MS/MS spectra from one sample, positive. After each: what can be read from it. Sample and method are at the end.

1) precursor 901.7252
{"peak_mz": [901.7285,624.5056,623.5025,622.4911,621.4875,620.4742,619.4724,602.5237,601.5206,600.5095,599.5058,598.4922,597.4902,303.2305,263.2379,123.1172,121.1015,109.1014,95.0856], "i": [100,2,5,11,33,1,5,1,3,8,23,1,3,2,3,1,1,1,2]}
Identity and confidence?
Tentative composition C57H98NaO6+. Eluted at 1613 s.
Fragment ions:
- 901.7285 = precursor
- 599.5058 = C39H67O4+
- 597.4902 = C39H65O4+
- 303.2305 = C18H32NaO2+
- 263.2379 = C18H31O+
- 109.1014 = C8H13+
- 95.0856 = C7H11+

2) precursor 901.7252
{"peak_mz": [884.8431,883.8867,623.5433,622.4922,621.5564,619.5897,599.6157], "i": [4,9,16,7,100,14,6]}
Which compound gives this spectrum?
Tentative composition C57H98NaO6+. Eluted at 1613 s.
Fragment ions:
- 623.5433 = C42H71O3+
- 621.5564 = C41H74NaO2+
- 599.6157 = C42H79O+

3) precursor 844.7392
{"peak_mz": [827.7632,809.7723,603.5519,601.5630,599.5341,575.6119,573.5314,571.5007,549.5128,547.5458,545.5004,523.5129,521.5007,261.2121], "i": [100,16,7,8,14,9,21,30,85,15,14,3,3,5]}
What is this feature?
Tentative composition C53H98NO6+. Eluted at 1619 s.

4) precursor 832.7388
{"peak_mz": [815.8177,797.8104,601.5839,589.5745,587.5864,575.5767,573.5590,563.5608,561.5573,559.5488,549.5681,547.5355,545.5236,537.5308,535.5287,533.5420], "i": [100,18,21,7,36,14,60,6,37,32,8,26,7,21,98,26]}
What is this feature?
Tentative composition C52H98NO6+. Eluted at 1622 s.

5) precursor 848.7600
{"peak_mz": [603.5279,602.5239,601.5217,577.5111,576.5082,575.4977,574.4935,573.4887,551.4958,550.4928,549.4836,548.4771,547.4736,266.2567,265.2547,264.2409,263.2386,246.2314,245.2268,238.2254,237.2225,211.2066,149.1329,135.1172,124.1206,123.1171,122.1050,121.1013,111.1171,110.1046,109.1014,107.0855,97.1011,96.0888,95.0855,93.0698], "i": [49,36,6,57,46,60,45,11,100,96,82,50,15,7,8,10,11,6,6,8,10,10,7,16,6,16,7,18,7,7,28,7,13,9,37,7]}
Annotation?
The ion is C53H100NO6+. What was isolated is the M+2 isotope of that ion. Eluted at 1634 s.

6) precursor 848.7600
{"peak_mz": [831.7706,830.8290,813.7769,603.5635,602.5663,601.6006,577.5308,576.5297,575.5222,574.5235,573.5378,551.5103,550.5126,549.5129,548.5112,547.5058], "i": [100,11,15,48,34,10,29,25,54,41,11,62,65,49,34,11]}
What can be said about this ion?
The ion is C53H100NO6+. What was isolated is the M+2 isotope of that ion. Eluted at 1634 s.

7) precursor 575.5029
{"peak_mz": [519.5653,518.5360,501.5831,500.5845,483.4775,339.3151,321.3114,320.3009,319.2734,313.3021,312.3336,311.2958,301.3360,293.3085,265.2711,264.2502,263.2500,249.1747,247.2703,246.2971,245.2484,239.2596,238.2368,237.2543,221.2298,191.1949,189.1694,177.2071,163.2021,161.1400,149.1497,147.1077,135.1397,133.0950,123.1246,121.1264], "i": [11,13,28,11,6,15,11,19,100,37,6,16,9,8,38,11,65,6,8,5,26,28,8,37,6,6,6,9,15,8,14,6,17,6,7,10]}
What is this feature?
The ion is C37H67O4+. This scan alone may not settle the call. Eluted at 1634 s.

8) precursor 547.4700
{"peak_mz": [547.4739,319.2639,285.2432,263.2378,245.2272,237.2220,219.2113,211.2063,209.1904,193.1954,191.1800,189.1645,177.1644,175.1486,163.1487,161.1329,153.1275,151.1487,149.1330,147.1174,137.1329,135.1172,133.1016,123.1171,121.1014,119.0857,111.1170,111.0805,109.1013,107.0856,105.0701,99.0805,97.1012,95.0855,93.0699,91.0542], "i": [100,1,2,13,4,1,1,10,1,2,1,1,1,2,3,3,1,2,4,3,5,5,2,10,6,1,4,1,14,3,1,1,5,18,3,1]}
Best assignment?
Ion C35H63O4+, likely [M+H-H2O]+ of C35H64O5; structure open. Class: Glycerolipids. Confidence 0.90. Eluted at 1636 s.
Fragment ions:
- 547.4739 = precursor
- 319.2639 = C21H35O2+
- 285.2432 = C17H33O3+
- 263.2378 = C18H31O+
- 245.2272 = C18H29+
- 237.2220 = C16H29O+
- 211.2063 = C14H27O+
- 209.1904 = C14H25O+
- 193.1954 = C14H25+
- 191.1800 = C14H23+
- 189.1645 = C14H21+
- 177.1644 = C13H21+
- 175.1486 = C13H19+
- 163.1487 = C12H19+
- 161.1329 = C12H17+
- 153.1275 = C10H17O+
- 151.1487 = C11H19+
- 149.1330 = C11H17+
- 147.1174 = C11H15+
- 137.1329 = C10H17+
- 135.1172 = C10H15+
- 133.1016 = C10H13+
- 123.1171 = C9H15+
- 121.1014 = C9H13+
- 119.0857 = C9H11+
- 111.1170 = C8H15+
- 109.1013 = C8H13+
- 107.0856 = C8H11+
- 105.0701 = C8H9+
- 99.0805 = C6H11O+
- 97.1012 = C7H13+
- 95.0855 = C7H11+
- 93.0699 = C7H9+
- 91.0542 = C7H7+

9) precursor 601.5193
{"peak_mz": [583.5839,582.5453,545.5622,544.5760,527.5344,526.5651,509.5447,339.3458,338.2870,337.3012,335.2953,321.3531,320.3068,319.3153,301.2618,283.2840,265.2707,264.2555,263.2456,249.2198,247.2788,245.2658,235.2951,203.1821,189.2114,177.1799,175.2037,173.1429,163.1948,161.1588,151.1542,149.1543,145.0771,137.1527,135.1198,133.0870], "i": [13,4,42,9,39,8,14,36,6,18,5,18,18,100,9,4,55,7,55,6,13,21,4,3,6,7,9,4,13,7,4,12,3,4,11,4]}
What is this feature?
Tentative composition C39H69O4+. This scan alone may not settle the call. Eluted at 1636 s.

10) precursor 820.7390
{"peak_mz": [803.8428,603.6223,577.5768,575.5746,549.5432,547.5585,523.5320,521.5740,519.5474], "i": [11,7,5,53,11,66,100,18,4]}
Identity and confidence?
Tentative composition C51H98NO6+. This scan alone may not settle the call. Confidence 0.72. Eluted at 1637 s.
Fragment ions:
- 575.5746 = C39H75O2+

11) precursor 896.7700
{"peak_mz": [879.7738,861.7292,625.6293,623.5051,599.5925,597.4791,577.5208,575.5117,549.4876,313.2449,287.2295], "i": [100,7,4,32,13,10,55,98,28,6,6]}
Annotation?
The ion is C57H102NO6+. Class: Glycerolipids. Confidence 0.95. Eluted at 1638 s.
Fragment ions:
- 623.5051 = C41H67O4+
- 577.5208 = C37H69O4+
- 549.4876 = C35H65O4+

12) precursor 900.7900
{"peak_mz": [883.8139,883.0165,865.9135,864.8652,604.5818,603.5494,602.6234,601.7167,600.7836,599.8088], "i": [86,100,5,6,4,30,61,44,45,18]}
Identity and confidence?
Tentative composition C57H104NO6+. What was isolated is the M+2 isotope of that ion. Eluted at 1638 s.

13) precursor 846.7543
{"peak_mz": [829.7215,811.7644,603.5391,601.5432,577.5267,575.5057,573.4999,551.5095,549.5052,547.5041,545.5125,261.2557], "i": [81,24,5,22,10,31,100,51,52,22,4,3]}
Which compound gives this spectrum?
Tentative composition C53H100NO6+. Eluted at 1643 s.

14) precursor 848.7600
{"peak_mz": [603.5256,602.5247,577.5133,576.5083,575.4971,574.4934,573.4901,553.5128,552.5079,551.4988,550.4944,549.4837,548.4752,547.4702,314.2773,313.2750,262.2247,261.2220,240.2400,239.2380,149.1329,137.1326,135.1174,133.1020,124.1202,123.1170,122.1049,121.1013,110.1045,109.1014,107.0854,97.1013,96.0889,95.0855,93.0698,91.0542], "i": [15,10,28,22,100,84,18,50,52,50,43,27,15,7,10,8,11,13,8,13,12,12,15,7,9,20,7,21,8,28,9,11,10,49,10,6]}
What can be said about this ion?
The ion is C53H100NO6+. What was isolated is the M+2 isotope of that ion. Eluted at 1644 s.

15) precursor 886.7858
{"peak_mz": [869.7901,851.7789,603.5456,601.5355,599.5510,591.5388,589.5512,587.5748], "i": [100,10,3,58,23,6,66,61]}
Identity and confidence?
Tentative composition C56H104NO6+. This scan alone may not settle the call. Eluted at 1649 s.

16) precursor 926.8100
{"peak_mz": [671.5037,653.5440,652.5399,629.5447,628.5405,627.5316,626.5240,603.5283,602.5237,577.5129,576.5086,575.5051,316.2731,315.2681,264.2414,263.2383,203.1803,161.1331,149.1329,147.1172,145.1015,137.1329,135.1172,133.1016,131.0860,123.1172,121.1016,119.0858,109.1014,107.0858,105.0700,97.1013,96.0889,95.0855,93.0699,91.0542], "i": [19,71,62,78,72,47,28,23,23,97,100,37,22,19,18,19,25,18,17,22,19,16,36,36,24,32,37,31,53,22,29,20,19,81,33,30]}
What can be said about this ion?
The ion is C59H106NO6+. Class: Glycerolipids. What was isolated is the M+2 isotope of that ion. Confidence 0.97. Eluted at 1651 s.

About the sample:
Organism or sample type: Homo sapiens
MS platform: LTQ Velos ETD
Preparation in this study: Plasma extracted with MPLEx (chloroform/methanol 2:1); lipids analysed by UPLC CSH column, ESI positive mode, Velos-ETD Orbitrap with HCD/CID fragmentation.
Method: LC-MS/MS lipidomics, positive mode
Material: blood plasma
Dataset: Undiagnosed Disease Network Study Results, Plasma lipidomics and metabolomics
